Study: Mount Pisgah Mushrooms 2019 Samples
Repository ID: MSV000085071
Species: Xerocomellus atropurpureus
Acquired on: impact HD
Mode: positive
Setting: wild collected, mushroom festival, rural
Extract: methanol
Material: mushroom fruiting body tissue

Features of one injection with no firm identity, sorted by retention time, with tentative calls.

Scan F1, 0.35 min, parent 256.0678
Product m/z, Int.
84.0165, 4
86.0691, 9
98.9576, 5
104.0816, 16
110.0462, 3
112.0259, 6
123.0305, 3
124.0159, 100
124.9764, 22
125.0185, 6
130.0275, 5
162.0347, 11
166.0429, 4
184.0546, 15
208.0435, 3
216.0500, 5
By mass alone: 104.0816 C3H10N3O+. Ranked ion formulas (unconfirmed): C8H10N5O5+, score 0.44.

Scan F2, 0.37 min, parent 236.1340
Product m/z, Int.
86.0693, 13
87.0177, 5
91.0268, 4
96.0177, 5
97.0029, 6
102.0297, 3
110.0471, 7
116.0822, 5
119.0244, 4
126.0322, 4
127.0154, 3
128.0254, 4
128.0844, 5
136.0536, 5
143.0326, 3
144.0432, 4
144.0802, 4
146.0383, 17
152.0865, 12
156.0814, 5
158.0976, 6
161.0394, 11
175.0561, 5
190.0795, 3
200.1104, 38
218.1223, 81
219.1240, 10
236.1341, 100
Mass differences fit H2O to 218.1223.

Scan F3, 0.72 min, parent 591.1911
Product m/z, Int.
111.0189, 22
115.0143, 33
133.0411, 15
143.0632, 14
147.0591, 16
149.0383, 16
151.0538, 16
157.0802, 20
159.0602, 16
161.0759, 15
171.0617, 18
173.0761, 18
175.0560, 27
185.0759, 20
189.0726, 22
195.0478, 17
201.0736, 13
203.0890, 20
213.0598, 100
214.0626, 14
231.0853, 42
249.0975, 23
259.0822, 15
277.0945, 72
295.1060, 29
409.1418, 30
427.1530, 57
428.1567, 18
By mass alone: 111.0189 C4H3N2O2+.

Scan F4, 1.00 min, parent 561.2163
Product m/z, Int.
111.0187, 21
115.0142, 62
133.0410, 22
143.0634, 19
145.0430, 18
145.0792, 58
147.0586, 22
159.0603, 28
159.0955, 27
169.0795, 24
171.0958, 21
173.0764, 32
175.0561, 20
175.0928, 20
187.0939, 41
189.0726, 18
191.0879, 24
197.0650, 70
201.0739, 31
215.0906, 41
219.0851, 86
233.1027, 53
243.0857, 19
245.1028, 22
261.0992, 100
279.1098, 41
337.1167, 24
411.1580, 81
By mass alone: 111.0187 C4H3N2O2+.

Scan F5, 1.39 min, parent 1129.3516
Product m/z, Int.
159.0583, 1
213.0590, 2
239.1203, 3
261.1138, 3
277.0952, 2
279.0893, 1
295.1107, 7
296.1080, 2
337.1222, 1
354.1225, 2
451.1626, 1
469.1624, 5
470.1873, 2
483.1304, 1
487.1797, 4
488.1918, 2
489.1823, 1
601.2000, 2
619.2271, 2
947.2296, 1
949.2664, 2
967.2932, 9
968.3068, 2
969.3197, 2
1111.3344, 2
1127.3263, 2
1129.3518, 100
Mass differences fit H2O to 1111.3344, C6H10O5 to 967.2932.

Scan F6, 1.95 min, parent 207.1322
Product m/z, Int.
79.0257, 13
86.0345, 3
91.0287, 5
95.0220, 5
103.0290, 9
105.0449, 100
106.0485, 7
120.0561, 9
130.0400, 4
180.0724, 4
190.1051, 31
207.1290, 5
Mass differences fit NH3 to 190.1051.

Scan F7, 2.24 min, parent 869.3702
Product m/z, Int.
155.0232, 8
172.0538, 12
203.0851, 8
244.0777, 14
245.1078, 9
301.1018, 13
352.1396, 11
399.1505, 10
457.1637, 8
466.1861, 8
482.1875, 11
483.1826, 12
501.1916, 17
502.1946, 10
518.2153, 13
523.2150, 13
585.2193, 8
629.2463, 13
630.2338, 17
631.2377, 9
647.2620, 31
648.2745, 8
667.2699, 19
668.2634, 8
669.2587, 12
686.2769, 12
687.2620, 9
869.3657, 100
Unassigned.

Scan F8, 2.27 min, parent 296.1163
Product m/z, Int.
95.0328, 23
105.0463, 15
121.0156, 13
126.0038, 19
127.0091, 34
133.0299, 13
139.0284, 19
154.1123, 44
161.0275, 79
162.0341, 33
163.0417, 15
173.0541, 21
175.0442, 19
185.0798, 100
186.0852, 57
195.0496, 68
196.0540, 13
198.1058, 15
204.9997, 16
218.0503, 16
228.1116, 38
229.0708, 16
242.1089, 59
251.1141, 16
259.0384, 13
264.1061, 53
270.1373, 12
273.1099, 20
No annotation.
